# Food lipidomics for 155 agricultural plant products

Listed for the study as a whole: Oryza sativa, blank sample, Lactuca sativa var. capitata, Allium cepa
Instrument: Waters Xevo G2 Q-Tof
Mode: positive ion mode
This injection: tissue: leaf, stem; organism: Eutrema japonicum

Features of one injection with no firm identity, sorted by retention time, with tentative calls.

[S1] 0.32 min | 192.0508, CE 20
128.054:999[C6H10NS+ (CH4OS lost)] 111.034:312 130.048:183 128.039:174 133.063:149 111.022:126 120.044:82 129.054:63 183.029:42 134.057:40
Annotation: Tentatively 1-isothiocyanato-5-(methylsulfinyl)pentane, C[S+]([O-])CCCCCN=C=S (C7H13NOS2, [M+H]+). Estimated probability 0.66.
Possible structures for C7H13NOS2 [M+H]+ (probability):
1-isothiocyanato-5-(methylsulfinyl)pentane, C[S+]([O-])CCCCCN=C=S 66%
not listed 34%

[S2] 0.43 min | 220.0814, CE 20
123.104:999 108.081:795[C7H10N+] 156.082:473 123.097:472 114.037:216[C5H8NS+] 122.093:214 112.112:153[C7H14N+] 101.028:128 100.022:109[C4H6NS+] 115.079:88
Annotation: Tentatively 7-Methylsulfinylheptyl isothiocyanate, C[S+]([O-])CCCCCCCN=C=S (C9H17NOS2, [M+H]+). A better scan would help confirm this. Estimated probability 0.68.
Possible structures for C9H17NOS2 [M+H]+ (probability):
7-Methylsulfinylheptyl isothiocyanate, C[S+]([O-])CCCCCCCN=C=S 68%
not listed 32%

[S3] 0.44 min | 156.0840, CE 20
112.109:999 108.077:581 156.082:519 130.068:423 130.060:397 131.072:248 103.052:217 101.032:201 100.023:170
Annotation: Ion formula C8H14NS+; adduct and structure open. May be an in-source fragment. Much of the strong signal is not assigned to this ion.

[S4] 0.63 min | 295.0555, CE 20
249.011:999 143.036:996 118.064:421[C8H8N+] 115.043:410 216.040:397 233.982:392 146.061:312[C9H8NO+] 248.997:292 148.018:285 162.034:260
Annotation: Best ion formula, uncertain: C13H15N2O2S2+. A better scan would help confirm this. Estimated probability 0.73.
Possible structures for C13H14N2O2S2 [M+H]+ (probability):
Wasalexin B, CON1C(=O)C(=CN=C(SC)SC)c2ccccc21 27%
Methoxybrassenin B, COn1cc(C(=O)N=C(SC)SC)c2ccccc21 6%
not listed 67%

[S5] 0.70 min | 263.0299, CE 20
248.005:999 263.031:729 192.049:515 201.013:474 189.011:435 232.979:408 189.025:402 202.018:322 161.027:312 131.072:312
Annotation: Candidate ion formulas, none certain: C12H11N2OS2+, score 0.22.

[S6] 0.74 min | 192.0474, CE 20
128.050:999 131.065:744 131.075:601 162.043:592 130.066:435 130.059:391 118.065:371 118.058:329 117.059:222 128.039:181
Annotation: Best ion formula, uncertain: C10H10NOS+. Much of the strong signal is not assigned to this ion.

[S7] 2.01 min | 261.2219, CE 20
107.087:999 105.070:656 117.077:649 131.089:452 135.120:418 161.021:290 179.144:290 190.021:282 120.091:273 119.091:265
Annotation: Ion formula C18H29O+; adduct and structure open. May be an in-source fragment. Much of the strong signal is not assigned to this ion.

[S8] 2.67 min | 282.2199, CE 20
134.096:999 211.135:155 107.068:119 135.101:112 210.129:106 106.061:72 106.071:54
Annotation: Candidate ion formulas, none certain: C20H28N+, score 0.78. Top candidate: [M+H]+ of C20H27N. Under C20H28N+: peaks explained: 210.129 C15H16N+, 134.096 C9H12N+.

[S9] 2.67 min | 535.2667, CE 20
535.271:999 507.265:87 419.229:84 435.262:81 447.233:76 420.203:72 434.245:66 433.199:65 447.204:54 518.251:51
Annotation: Candidate ion formulas, none certain: C27H39N2O9+, score 0.16.

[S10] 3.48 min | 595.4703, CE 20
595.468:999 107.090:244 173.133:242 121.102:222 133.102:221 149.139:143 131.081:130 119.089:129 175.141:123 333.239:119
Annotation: By mass alone: 149.139 C5H17N4O+.

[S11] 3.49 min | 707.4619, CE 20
595.474:999[C39H63O4+] 596.473:369 335.260:138[C21H35O3+] 597.482:137 135.118:73[C10H15+] 261.220:71[C18H29O+] 173.133:71[C13H17+] 161.132:63[C12H17+] 121.097:63 602.415:56
Annotation: C40H68O8P+; most likely C40H67O8P as [M+H]+. No structure assigned. Class: Glycerophospholipids. Estimated probability 0.95.
Possible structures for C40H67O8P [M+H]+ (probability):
CCC=CCC=CCC=CCCCCCCCC(=O)OCC(COP(=O)(O)OC)OC(=O)CCCCCCCC=CCC=CCC=CCC 30%
CCC=CCC=CCC=CCCCCCCCCCC(=O)OC(COC(=O)CCCCCC=CCC=CCC=CCC)COP(=O)(O)OC 6%
not listed 64%

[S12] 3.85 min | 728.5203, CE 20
599.501:999 600.504:484 601.513:89 184.072:55[C5H15NO4P+] 169.024:50[C4H10O5P+] 135.116:45[C10H15+]
Annotation: [M+NH4]+ of C40H71O8P; a weak lead is CCCCCC=CCC=CCCCCCCCC(=O)OCC(COP(=O)(O)OC)OC(=O)CCCCCCCC=CCC=CCCCCC or something close to it. Estimated probability 0.66.
Possible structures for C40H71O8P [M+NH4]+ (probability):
CCCCCC=CCC=CCCCCCCCC(=O)OCC(COP(=O)(O)OC)OC(=O)CCCCCCCC=CCC=CCCCCC 66%
not listed 34%

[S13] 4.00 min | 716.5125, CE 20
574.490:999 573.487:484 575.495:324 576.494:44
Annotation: Best ion formula, uncertain: C39H73NO8P+. The selected precursor is its M+2 isotope peak. Estimated probability 0.70.

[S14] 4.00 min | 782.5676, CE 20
184.073:999[C5H15NO4P+] 782.567:224[C44H81NO8P+ (precursor)] 185.076:52
Annotation: C44H81NO8P+; most likely C44H80NO8P as [M+H]+. No structure assigned. Class: Glycerophospholipids. Estimated probability 0.81.

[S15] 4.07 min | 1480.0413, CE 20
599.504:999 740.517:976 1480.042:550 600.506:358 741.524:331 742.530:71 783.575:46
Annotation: Ion formula C82H149N2O16P2+; adduct and structure open. This ion alone may not settle the call. Much of the strong signal is not assigned to this ion.

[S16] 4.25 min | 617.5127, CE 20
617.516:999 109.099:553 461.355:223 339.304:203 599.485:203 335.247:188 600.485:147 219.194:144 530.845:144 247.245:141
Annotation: Precursor loses NH3 to 600.485.

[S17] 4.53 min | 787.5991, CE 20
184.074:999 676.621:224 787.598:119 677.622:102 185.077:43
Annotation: Ion formula C44H85NO8P+; adduct and structure open. Class: Glycerophospholipids. The selected precursor is its M+1 isotope peak. Estimated probability 0.94.

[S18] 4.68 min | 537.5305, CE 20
282.278:999[C18H36NO+] 281.297:184[C18H37N2+] 283.279:120 299.312:90 283.298:47[C19H39O+] 300.312:44
Annotation: [M+H]+ of C34H68N2O2; a weak lead is N-[2-(hexadecanoylamino)ethyl]hexadecanamide, CCCCCCCCCCCCCCCC(=O)NCCNC(=O)CCCCCCCCCCCCCCC or something close to it. Class: Fatty Acyls. Estimated probability 0.68.
Possible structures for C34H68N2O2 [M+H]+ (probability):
N-[2-(hexadecanoylamino)ethyl]hexadecanamide, CCCCCCCCCCCCCCCC(=O)NCCNC(=O)CCCCCCCCCCCCCCC 68%
not listed 32%

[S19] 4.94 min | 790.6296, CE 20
678.642:999[C43H84NO4+] 679.636:383 298.277:188 679.663:147 660.626:104 680.643:77 184.070:70 184.082:64 185.077:41
Annotation: Best ion formula, uncertain: C44H89NO8P+. Estimated probability 0.58.

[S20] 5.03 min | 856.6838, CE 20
694.630:999[C43H84NO5+] 676.621:555[C43H82NO4+] 695.641:244 677.609:183[C43H81O5+] 677.635:158 280.261:156[C18H34NO+] 658.612:140[C43H80NO3+] 262.253:110[C18H32N+] 696.629:88[C46H82NO3+] 678.653:73[C47H84NO+]
Annotation: C49H94NO10+; most likely C49H93NO10 as [M+H]+. No structure assigned. Estimated probability 0.75.
Possible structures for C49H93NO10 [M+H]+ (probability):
gracilarioside, CCCCCCCCCCCCCCCCCCCCCCCC(O)C(=O)NC(COC1OC(CO)C(O)C(O)C1O)C(O)C(O)CC=CCCCCC1CC1CCCC 6%
not listed 94%

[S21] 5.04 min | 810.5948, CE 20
669.578:999 670.580:369 184.075:235 671.594:136 683.582:119 683.618:102 810.601:81[C46H85NO8P+ (precursor)] 184.065:65 671.570:56[C40H80O5P+] 135.118:56[C10H15+]
Annotation: Best ion formula, uncertain: C46H85NO8P+. A better scan would help confirm this. Estimated probability 0.73.

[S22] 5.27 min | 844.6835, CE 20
682.636:999[C42H84NO5+] 664.617:886 683.626:587[C42H83O6+] 665.622:428 262.259:350 683.651:318[C43H87O5+] 682.662:251 646.624:206[C46H80N+] 664.649:204 280.265:158[C18H34NO+]
Annotation: A weak lead: HexCer 42:1;O4, C48H93NO10, [M+H]+. Estimated probability 0.55.

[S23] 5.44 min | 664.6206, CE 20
646.609:999[C42H80NO3+ (H2O lost)] 664.625:468[C42H82NO4+ (precursor)] 280.255:465 647.612:438 298.272:346[C18H36NO2+] 262.261:292 262.248:111 628.621:93 648.549:83 262.232:83
Annotation: C42H82NO4+; most likely C42H81NO4 as [M+H]+. No structure assigned. Estimated probability 0.79.

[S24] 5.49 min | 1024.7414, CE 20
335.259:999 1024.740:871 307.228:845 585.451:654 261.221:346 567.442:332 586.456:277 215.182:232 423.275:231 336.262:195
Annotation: Unassigned.

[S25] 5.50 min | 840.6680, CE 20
383.367:999[C28H47+] 384.375:374 698.624:143 147.116:79[C11H15+] 135.118:68[C10H15+] 184.077:62[C12H10NO+] 385.373:52 121.103:47 405.253:47 149.131:45
Annotation: [M+NH4]+ of C52H86O7; a weak lead is CCC=CCC=CCC=CCCCCCCCC(=O)OCC1OC(OC2CCC3(C)C(=CCC4C3CCC3(C)C(C(C)CCC(C)C(C)C)CCC43)C2)C(O)C(O)C1O or something close to it. Class: Steroids and steroid derivatives. Estimated probability 0.59.
Possible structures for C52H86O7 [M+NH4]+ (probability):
CCC=CCC=CCC=CCCCCCCCC(=O)OCC1OC(OC2CCC3(C)C(=CCC4C3CCC3(C)C(C(C)CCC(C)C(C)C)CCC43)C2)C(O)C(O)C1O 38%
not listed 62%

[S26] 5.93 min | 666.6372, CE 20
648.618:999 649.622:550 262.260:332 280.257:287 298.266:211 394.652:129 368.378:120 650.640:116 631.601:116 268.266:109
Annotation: Ion formula C42H84NO4+; adduct and structure open. A better scan would help confirm this.

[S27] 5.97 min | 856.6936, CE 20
397.380:999[C29H49+] 398.378:393[C28H48N+] 289.271:224[C17H37O3+] 398.396:137[C25H52NO2+] 676.622:133[C43H82NO4+] 161.128:121 147.116:115[C11H15+] 371.252:114 407.277:103 395.292:95[C27H39O2+]
Annotation: Best ion formula, uncertain: C53H94NO7+. Class: Steroids and steroid derivatives. Estimated probability 0.75.

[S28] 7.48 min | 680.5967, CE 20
397.273:999[C26H37O3+] 431.392:948[C29H51O2+] 165.091:937[C10H13O2+] 149.091:574 111.115:553[C8H15+] 137.136:434 663.580:368 233.189:365[C16H25O+] 167.109:335 664.574:224[C44H74NO3+ (CH4 lost)]
Annotation: Best ion formula, uncertain: C45H78NO3+. This ion alone may not settle the call. Estimated probability 0.68.

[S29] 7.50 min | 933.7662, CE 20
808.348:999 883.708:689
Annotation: Ion formula C59H101N2O6+; adduct and structure open. This ion alone may not settle the call. Much of the strong signal is not assigned to this ion.

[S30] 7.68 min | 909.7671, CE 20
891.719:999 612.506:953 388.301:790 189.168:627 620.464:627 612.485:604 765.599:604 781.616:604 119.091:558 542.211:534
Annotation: Ion formula C57H101N2O6+; adduct and structure open. This ion alone may not settle the call.

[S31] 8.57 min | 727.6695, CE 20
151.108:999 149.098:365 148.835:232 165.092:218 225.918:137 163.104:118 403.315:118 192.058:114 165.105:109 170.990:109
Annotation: Ion formula C47H87N2O3+; adduct and structure open. This ion alone may not settle the call.

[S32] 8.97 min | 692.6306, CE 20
397.380:999[C29H49+] 398.388:260 161.133:100[C12H17+] 175.148:85[C13H19+] 135.118:84[C10H15+] 147.115:82 149.131:54[C11H17+] 217.189:42 121.100:40
Annotation: C47H82NO2+; most likely C47H78O2 as [M+NH4]+. No structure assigned. Class: Steroids and steroid derivatives. A better scan would help confirm this. Estimated probability 0.87.
Possible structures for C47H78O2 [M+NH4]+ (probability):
SE 29:1/18:3, CCC=CCC=CCC=CCCCCCCCC(=O)OC1CCC2(C)C(=CCC3C2CCC2(C)C(C(C)CCC(CC)C(C)C)CCC32)C1 30%
CCCCCC=CCC=CCC=CCCCCC(=O)OC1CCC2(C)C(=CCC3C2CCC2(C)C(C(C)CCC(CC)C(C)C)CCC32)C1 9%
CCC=CCC=CCC=CCCCCCCCCC(=O)OC1CCC2(C)C(=CCC3C2CCC2(C)C(C(C)CCC(C)C(C)C)CCC32)C1 6%
not listed 55%

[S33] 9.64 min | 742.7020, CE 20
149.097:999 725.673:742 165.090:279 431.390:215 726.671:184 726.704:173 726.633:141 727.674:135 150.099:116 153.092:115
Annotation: Precursor loses NH3 to 725.673. Candidate ion formulas, none certain: C47H93NNaO3+, score 0.09.
